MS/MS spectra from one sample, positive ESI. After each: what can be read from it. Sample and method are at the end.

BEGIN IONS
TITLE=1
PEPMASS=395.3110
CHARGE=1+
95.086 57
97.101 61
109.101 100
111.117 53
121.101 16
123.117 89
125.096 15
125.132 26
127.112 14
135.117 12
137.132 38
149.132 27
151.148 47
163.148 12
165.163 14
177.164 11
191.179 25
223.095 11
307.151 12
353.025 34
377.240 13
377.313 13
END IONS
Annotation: Fragments with one fitting formula: 163.148 C12H19+, 151.148 C11H19+, 137.132 C10H17+, 135.117 C10H15+, 127.112 C8H15O+, 125.132 C9H17+, 125.096 C8H13O+, 123.117 C9H15+, 121.101 C9H13+, 111.117 C8H15+, 109.101 C8H13+, 97.101 C7H13+, 95.086 C7H11+. Elutes at 84.5 min.

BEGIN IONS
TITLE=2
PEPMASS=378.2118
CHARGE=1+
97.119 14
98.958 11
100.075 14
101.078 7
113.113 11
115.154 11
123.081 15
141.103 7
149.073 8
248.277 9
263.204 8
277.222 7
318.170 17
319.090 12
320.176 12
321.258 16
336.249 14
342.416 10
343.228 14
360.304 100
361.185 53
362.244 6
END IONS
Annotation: Losses from the precursor: NH3 to 361.185. Fragments with one fitting formula: 141.103 C7H13N2O+, 123.081 C8H11O+. Elutes at 84.5 min.

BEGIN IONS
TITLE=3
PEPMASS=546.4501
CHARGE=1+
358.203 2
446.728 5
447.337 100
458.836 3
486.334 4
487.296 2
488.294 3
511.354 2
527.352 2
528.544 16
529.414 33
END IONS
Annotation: Best ion formula, uncertain: C34H60NO4+. A better scan would help confirm this. Elutes at 84.6 min.

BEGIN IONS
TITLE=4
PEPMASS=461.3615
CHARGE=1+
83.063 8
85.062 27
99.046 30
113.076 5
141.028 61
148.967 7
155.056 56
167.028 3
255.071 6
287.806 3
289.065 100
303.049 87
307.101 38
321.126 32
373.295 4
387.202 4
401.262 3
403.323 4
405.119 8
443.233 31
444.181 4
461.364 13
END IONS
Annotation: The ion is C29H49O4+. A better scan would help confirm this. Much of the strong signal is not assigned to this ion. Elutes at 84.6 min.

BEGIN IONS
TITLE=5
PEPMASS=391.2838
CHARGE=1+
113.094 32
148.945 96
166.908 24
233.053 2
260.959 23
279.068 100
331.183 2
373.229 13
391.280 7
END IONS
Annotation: Best ion formula, uncertain: C24H39O4+. A better scan would help confirm this. Much of the strong signal is not assigned to this ion. Elutes at 84.6 min.

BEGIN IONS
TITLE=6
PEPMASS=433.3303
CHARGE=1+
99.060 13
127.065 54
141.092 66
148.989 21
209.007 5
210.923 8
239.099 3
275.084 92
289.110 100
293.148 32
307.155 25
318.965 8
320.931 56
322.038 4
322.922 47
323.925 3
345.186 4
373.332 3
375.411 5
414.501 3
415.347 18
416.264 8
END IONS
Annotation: Best ion formula, uncertain: C27H45O4+. Much of the strong signal is not assigned to this ion. Elutes at 84.6 min.

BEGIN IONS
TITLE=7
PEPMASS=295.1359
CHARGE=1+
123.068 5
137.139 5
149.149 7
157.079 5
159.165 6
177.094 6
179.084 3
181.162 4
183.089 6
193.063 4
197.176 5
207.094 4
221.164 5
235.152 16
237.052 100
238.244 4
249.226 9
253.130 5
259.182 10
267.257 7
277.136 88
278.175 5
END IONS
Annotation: Likely siloxane background ion. A better scan would help confirm this. Elutes at 84.6 min.

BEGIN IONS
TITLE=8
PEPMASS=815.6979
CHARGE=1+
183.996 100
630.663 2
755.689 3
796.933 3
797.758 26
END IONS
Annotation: Best ion formula, uncertain: C47H96N2O6P+. Elutes at 84.7 min.

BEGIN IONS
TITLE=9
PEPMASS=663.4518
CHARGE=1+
312.923 3
383.141 12 C22H24O4P+
439.203 49 C26H32O4P+
495.266 100 C30H40O4P+
551.328 13 C34H48O4P+
END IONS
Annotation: [M+H]+ of C42H63O4P; probably Tris(2,4-di-tert-butylphenyl)phosphate, CC(C)(C)c1ccc(OP(=O)(Oc2ccc(C(C)(C)C)cc2C(C)(C)C)Oc2ccc(C(C)(C)C)cc2C(C)(C)C)c(C(C)(C)C)c1 or a near isomer. Class: Organic phosphoric acids and derivatives. Elutes at 84.7 min.
Possible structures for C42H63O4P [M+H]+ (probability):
- Tris(2,4-di-tert-butylphenyl)phosphate, CC(C)(C)c1ccc(OP(=O)(Oc2ccc(C(C)(C)C)cc2C(C)(C)C)Oc2ccc(C(C)(C)C)cc2C(C)(C)C)c(C(C)(C)C)c1 43%
- tris(3,5-ditert-butylphenyl) phosphate, CC(C)(C)c1cc(OP(=O)(Oc2cc(C(C)(C)C)cc(C(C)(C)C)c2)Oc2cc(C(C)(C)C)cc(C(C)(C)C)c2)cc(C(C)(C)C)c1 3%
- none of these 54%

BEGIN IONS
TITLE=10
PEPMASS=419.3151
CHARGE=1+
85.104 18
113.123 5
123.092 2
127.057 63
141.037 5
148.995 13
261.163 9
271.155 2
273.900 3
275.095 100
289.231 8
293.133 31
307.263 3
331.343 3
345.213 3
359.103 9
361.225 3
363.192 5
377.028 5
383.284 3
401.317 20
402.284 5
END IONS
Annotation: Best ion formula, uncertain: C26H43O4+. A better scan would help confirm this. Much of the strong signal is not assigned to this ion. Elutes at 84.8 min.

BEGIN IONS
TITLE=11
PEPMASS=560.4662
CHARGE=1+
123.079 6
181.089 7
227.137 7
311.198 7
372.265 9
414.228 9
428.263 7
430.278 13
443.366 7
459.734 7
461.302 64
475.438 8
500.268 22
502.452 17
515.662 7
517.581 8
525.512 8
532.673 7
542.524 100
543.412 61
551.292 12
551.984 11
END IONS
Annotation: Best ion formula, uncertain: C35H62NO4+. A better scan would help confirm this. Much of the strong signal is not assigned to this ion. Elutes at 84.8 min.

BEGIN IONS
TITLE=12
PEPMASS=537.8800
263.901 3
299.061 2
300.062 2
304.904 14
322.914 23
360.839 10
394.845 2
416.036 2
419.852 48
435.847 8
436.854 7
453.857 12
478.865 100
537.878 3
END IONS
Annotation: Likely inorganic or metal-containing ion. Elutes at 84.9 min.

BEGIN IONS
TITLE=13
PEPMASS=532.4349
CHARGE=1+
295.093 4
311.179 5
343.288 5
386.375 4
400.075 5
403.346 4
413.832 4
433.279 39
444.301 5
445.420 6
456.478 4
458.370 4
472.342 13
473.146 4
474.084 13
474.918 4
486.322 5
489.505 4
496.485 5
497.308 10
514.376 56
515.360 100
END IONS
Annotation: Best ion formula, uncertain: C33H58NO4+. A better scan would help confirm this. Much of the strong signal is not assigned to this ion. Elutes at 85.0 min.

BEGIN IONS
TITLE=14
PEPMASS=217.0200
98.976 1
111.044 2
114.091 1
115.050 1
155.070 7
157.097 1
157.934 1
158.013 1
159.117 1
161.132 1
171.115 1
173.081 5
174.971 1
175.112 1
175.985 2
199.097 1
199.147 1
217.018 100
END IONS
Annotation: Unknown. Elutes at 85.3 min.

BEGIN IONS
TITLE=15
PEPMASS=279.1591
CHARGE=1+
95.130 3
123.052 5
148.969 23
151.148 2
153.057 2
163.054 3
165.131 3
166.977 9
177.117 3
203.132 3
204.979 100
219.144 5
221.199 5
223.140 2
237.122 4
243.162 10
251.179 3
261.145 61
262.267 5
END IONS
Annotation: The ion is C16H23O4+. A better scan would help confirm this. Much of the strong signal is not assigned to this ion. Elutes at 85.4 min.

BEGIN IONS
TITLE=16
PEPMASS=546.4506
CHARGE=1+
289.009 2
301.225 3
415.370 3
429.337 2
446.711 5
447.333 100 C27H45NO4+•
448.264 2
458.513 3
469.278 3
486.475 8
488.233 9
489.146 3
504.257 3
510.474 5
511.407 4
528.241 23
529.379 35
530.205 3
END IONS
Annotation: Best ion formula, uncertain: C34H60NO4+. Elutes at 85.6 min.

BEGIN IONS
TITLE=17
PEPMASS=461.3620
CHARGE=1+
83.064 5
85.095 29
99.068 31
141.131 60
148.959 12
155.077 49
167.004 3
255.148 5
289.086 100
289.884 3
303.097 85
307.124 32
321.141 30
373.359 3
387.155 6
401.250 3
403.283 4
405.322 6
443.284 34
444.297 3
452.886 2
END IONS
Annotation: The ion is C29H49O4+. A better scan would help confirm this. Much of the strong signal is not assigned to this ion. Elutes at 85.6 min.

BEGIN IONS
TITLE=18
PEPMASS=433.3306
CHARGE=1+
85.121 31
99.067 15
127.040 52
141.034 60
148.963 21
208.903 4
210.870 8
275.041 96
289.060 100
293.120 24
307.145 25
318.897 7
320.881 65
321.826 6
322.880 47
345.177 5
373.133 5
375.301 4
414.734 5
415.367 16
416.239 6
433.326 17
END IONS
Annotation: Best ion formula, uncertain: C27H45O4+. Much of the strong signal is not assigned to this ion. Elutes at 85.6 min.

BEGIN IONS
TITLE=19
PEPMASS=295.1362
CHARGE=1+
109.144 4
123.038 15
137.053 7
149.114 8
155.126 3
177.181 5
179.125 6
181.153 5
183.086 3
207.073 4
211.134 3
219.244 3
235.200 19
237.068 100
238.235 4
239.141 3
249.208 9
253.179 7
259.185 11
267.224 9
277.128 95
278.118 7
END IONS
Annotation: Likely siloxane background ion. A better scan would help confirm this. Elutes at 85.7 min.

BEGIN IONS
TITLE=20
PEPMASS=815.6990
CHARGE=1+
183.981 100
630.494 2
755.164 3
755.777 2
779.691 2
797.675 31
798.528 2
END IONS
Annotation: Best ion formula, uncertain: C47H96N2O6P+. A better scan would help confirm this. Elutes at 85.7 min.

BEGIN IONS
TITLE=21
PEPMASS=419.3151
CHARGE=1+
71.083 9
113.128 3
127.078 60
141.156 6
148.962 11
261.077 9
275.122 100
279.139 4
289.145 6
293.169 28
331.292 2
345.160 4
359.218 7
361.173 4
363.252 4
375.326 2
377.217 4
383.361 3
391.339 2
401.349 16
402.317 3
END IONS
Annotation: Best ion formula, uncertain: C26H43O4+. Much of the strong signal is not assigned to this ion. Elutes at 85.8 min.

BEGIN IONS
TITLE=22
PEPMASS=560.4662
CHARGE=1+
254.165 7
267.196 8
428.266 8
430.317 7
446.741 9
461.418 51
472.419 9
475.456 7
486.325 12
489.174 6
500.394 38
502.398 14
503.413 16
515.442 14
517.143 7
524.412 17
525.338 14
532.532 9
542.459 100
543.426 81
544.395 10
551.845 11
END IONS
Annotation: Best ion formula, uncertain: C35H62NO4+. Elutes at 85.8 min.

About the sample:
Species: Mus musculus
MS platform: LTQ Orbitrap Velos
Time: 2 days
Method: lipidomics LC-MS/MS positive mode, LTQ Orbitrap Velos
Material: lung
Title: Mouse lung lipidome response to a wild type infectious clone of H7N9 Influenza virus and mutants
Keywords: omics, lipidomics, H7N9
MassIVE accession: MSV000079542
